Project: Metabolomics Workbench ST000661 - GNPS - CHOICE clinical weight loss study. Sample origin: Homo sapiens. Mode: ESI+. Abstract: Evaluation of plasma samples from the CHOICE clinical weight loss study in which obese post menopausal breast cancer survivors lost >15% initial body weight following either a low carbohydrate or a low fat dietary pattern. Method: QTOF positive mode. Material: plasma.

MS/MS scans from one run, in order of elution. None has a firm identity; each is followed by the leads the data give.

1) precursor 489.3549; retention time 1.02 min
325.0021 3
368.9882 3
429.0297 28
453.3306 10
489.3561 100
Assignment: Ion formula probably C28H50NaO5+. This ion alone may not settle the call.

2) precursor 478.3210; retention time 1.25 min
67.0561 1
297.1188 3
337.2752 30 C24H35N+•
337.2991 4
390.1895 2
434.2737 5 C31H34N2+•
449.2957 4 C32H37N2+
450.2084 7
460.1878 4
478.3209 100 C33H40N3+ precursor
Assignment: [M+H]+ of C33H39N3; best candidate, uncertain: CCN=C1C=CC(=C(c2ccc(N(CC)CC)cc2)c2ccc(N(CC)CC)cc2)c2ccccc21. This scan alone may not settle the call. Confidence 0.53.
Structure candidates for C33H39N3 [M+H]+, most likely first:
  CCN=C1C=CC(=C(c2ccc(N(CC)CC)cc2)c2ccc(N(CC)CC)cc2)c2ccccc21 53%
  none of these 47%

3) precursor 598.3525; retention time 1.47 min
184.0731 48 C5H15NO4P+
423.2034 3
518.3254 4 C26H49NO7P+
524.1141 3
537.1505 6
537.1856 6
537.2101 9
581.1530 3
581.1792 3
598.3481 100 C31H53NO8P+ precursor
Assignment: Ion formula probably C31H53NO8P+. This scan alone may not settle the call. Confidence 0.76.

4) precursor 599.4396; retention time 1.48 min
104.1087 27
184.0742 43 C5H15NO4P+
321.1741 4
371.0739 3
457.2846 4
479.1821 3
515.3165 4
515.3462 4 C23H52N2O8P+
539.2561 5
599.4404 100 C29H64N2O8P+ precursor
Assignment: Ion formula probably C29H64N2O8P+. Confidence 0.65.
Structure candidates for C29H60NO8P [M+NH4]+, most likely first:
  CCCCCCCCCCCCCCCCOCC(COP(=O)([O-])OCC[N+](C)(C)C)OCCCCC(=O)O 29%
  none of these 71%

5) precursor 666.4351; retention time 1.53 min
86.1003 1
184.0743 35 C5H15NO4P+
526.8450 3
527.3049 3
527.3146 7
606.3110 2
649.2420 3
666.4376 100 C33H65NO10P+ precursor
Assignment: Ion C33H65NO10P+, likely [M+H]+ of C33H64NO10P; structure open. Confidence 0.70.

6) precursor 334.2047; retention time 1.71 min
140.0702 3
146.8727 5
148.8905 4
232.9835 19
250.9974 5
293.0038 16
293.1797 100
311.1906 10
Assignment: Tentative formulas, best first: C16H32NO4S+ 0.31. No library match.

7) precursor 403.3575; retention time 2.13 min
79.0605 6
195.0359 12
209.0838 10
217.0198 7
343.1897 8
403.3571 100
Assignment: Ion formula probably C27H47O2+. Possibly formed in the source.

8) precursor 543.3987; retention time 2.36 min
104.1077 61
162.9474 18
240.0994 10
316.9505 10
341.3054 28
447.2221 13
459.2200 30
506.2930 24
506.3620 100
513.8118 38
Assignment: Fragments with one fitting formula: 104.1077 C5H14NO+. Often a marker: 104.1077 (choline); isomers are possible. Formula: undetermined. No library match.
